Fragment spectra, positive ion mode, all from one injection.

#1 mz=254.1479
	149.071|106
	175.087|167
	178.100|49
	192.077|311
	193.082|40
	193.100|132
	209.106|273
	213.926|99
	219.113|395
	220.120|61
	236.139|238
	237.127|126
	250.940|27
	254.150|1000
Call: Neutral losses: H2O to 236.139, H2O + NH3 to 219.113. Candidate ion formulas, none certain: C12H20N3O3+ (66% of fragment height). If right, neutral C12H19N3O3, [M+H]+. Under C12H20N3O3+: peaks explained: 236.139 C12H18N3O2+, 219.113 C12H15N2O2+, 192.077 C9H10N3O2+, 175.087 C10H11N2O+, 149.071 C8H9N2O+. tR 28 s.

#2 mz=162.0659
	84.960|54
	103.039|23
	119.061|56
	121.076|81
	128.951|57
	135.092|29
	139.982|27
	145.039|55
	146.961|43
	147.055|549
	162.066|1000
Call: Ion formula C8H8N3O+; adduct and structure open. This scan alone may not settle the call. tR 28 s.

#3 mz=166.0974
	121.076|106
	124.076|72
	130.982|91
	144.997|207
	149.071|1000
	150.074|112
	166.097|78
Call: C8H12N3O+; most likely C8H11N3O as [M+H]+. No structure assigned. Estimated probability 0.84. tR 29 s.
Structure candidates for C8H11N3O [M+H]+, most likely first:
(3-amino-4-methylphenyl)urea, Cc1ccc(NC(N)=O)cc1N, p=0.25
(5-amino-2-methylphenyl)urea, Cc1ccc(N)cc1NC(N)=O, p=0.11
(3-amino-2-methylphenyl)urea, Cc1c(N)cccc1NC(N)=O, p=0.03
other, p=0.61
Fragment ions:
166.097 precursor
149.071 C8H9N2O+ (loss of NH3)
124.076 C7H10NO+ (loss of CH2N2)
121.076 C7H9N2+ (loss of CH3NO)

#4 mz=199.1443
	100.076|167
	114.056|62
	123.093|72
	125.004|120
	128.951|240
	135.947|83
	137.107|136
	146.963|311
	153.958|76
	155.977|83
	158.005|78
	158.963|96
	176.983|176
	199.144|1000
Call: Ion formula C10H19N2O2+; adduct and structure open. This ion alone may not settle the call. tR 30 s.

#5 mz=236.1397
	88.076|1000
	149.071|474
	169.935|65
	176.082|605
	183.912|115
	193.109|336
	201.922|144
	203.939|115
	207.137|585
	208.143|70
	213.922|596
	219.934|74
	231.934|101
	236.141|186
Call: C12H18N3O2+; most likely C12H17N3O2 as [M+H]+. No structure assigned. This scan alone may not settle the call. Estimated probability 0.90. tR 31 s.
Structure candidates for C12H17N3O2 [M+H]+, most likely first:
N-(3-amino-4-methylphenyl)morpholine-4-carboxamide, Cc1ccc(NC(=O)N2CCOCC2)cc1N, p=0.21
N-(5-amino-2-methylphenyl)morpholine-4-carboxamide, Cc1ccc(N)cc1NC(=O)N1CCOCC1, p=0.04
other, p=0.75
Fragment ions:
236.141 precursor
208.143 C11H18N3O+ (loss of CO)
176.082 C9H10N3O+ (loss of C3H8O)
149.071 C8H9N2O+ (loss of C4H9NO)
88.076 C4H10NO+

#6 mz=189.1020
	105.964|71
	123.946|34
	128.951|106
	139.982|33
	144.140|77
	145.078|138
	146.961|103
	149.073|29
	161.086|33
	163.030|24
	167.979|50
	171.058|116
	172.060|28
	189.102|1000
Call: Tentative composition C11H13N2O+. The call may need more than this one scan. tR 32 s.

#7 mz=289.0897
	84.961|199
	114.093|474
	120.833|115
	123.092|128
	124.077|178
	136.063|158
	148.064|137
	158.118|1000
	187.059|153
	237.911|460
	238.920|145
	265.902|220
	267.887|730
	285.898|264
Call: By mass alone: 124.077 C7H10NO+, 123.092 C7H11N2+, 114.093 C6H12NO+. tR 34 s.

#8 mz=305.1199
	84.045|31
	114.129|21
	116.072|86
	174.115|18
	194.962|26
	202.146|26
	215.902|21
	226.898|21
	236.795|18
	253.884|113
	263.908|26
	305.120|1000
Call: By mass alone: 116.072 C5H10NO2+, 114.129 C7H16N+, 84.045 C4H6NO+. Possible markers: 84.045 (glutamate or glutamine fragment). tR 34 s.

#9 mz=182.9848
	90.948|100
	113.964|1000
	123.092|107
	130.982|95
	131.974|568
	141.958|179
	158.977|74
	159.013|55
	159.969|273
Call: Reads as inorganic or metal-containing ion. Estimated probability 0.80. tR 35 s.

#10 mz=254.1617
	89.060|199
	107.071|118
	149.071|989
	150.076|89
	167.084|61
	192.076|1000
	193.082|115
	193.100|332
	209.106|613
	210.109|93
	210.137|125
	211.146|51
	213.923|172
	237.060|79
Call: By mass alone: 107.071 C4H11O3+, 89.060 C4H9O2+. Possible markers: 89.060 (polyethylene glycol unit). tR 36 s.

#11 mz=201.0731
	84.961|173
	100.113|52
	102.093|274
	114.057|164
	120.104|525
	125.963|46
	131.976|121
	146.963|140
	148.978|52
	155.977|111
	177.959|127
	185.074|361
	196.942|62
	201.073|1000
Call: Unassigned. tR 36 s.

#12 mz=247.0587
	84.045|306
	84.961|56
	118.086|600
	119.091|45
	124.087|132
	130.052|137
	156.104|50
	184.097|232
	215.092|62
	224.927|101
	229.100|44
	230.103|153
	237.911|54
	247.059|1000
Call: Tentative composition C9H12KN4O2+. This ion alone may not settle the call. tR 36 s.

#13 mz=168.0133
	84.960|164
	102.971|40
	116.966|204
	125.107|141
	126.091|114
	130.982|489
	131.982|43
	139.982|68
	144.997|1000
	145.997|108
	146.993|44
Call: Reads as inorganic or metal-containing ion. This scan alone may not settle the call. Estimated probability 0.78. tR 37 s.

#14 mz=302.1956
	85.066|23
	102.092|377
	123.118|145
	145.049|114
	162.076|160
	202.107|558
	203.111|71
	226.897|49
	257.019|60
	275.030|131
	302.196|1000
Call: Tentatively CC1(C)CC(O)CC(C)(C)N1CCOC(=O)CCC(=O)O (C15H27NO5, [M+H]+). Estimated probability 0.52. tR 37 s.
Structure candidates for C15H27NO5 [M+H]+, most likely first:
CC1(C)CC(O)CC(C)(C)N1CCOC(=O)CCC(=O)O, p=0.52
other, p=0.48
Fragment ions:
302.196 precursor
202.107 C9H16NO4+
162.076 C6H12NO4+
145.049 C6H9O4+
123.118 C9H15+
102.092 C5H12NO+
85.066 C5H9O+

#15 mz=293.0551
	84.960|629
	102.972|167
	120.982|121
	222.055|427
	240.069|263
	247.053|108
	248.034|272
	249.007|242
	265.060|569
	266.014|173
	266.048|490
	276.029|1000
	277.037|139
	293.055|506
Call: Likely iron adduct ion: FeC10H18N2O3Na+. Estimated probability 0.80. tR 38 s.

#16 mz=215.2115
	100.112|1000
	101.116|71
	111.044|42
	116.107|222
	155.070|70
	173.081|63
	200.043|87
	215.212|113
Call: C12H27N2O+; most likely C12H26N2O as [M+H]+. No structure assigned. Estimated probability 0.87. tR 39 s.
Fragment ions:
215.212 precursor
116.107 C6H14NO+ (loss of C6H13N)
100.112 C6H14N+

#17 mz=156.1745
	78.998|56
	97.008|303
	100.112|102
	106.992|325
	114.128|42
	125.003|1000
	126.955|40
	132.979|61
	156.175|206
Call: Ion formula C10H22N+; adduct and structure open. Much of the strong signal is not assigned to this ion. tR 39 s.

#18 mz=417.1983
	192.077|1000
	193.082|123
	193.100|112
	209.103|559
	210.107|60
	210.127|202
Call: Tentative composition C18H25N8O4+. This ion alone may not settle the call. Estimated probability 0.77. tR 40 s.
Fragment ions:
209.103 C9H13N4O2+
192.077 C9H10N3O2+

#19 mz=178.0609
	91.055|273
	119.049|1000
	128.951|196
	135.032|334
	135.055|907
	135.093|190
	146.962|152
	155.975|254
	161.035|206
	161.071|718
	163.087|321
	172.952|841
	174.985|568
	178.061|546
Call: Ion formula C8H8N3O2+; adduct and structure open. tR 40 s.

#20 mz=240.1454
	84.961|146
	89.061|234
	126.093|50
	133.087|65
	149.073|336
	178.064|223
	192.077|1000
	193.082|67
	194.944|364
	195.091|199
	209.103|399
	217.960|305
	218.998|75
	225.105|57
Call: Tentative composition C10H18N5O2+. This ion alone may not settle the call. Much of the strong signal is not assigned to this ion. tR 41 s.

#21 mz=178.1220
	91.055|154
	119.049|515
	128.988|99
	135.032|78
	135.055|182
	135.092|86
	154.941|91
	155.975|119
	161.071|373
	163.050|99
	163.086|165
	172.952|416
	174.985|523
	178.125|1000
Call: Neutral losses: C3H9N to 119.049. By mass alone: 135.092 C8H11N2+, 91.055 C7H7+. Possible markers: 91.055 (benzyl or tropylium). tR 41 s.

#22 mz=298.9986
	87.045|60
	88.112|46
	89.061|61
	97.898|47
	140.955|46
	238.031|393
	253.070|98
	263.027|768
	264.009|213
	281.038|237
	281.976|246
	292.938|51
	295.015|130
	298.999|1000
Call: By mass alone: 89.061 C4H9O2+, 88.112 C5H14N+, 87.045 C4H7O2+. tR 42 s.

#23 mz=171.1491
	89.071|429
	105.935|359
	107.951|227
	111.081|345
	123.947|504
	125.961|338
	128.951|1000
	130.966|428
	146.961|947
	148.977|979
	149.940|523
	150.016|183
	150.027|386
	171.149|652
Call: Tentative composition C9H19N2O+. Much of the strong signal is not assigned to this ion. tR 43 s.

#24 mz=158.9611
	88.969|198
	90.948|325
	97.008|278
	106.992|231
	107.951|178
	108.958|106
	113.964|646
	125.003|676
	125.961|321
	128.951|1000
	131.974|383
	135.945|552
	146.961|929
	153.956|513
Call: Reads as inorganic or metal-containing ion. Estimated probability 0.80. tR 43 s.

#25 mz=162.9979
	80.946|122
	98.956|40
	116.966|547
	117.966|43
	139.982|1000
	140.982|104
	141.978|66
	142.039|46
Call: Reads as inorganic or metal-containing ion. Estimated probability 0.80. tR 44 s.

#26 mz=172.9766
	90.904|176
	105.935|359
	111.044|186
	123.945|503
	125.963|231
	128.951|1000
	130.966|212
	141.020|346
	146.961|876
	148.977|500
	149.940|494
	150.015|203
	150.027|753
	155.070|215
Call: Reads as inorganic or metal-containing ion. Estimated probability 0.80. tR 45 s.

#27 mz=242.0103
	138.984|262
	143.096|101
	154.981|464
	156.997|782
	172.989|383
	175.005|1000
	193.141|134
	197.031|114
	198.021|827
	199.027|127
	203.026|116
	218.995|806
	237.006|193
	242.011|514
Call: Likely iron adduct ion: FeC8H12NO4+. Estimated probability 0.91. tR 45 s.

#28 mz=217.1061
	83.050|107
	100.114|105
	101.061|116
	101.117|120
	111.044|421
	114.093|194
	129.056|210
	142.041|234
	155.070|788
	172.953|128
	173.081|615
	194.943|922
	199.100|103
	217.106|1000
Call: Ion formula C10H17O5+; adduct and structure open. This scan alone may not settle the call. tR 45 s.

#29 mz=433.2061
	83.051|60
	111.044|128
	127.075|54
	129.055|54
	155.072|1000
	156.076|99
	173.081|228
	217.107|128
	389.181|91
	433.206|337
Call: Ion formula C20H33O10+; adduct and structure open. Much of the strong signal is not assigned to this ion. tR 46 s.

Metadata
Organism or sample type: Homo sapiens
Mass spectrometer: Q Exactive
Study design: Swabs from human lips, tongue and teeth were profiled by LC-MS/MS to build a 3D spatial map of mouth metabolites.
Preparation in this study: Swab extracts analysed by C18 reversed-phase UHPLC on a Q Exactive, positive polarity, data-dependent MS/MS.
Material: mouth swab
Method: C18 RP-UHPLC, Q Exactive, positive mode
Title: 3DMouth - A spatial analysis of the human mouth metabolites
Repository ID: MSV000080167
